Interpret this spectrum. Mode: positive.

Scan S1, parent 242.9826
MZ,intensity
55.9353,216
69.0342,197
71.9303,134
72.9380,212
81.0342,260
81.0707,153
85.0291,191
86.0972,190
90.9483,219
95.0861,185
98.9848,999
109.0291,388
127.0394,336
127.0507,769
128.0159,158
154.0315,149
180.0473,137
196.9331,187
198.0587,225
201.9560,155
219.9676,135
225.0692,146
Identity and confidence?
Fragments with one fitting formula: 85.0291 C4H5O2+. It comes off at 42 s.

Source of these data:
Organism: Mus musculus
Acquired on: Q Exactive Plus
Sample: method: C8 reverse phase, positive polarity, ddMS2, Q Exactive Plus; health: influenza; extract: methanol-water then dichloromethane-methanol; treatment: influenza A virus infection; latitude and longitude as deposited: 35.19 N, 97.44 W; material: lung tissue
Title: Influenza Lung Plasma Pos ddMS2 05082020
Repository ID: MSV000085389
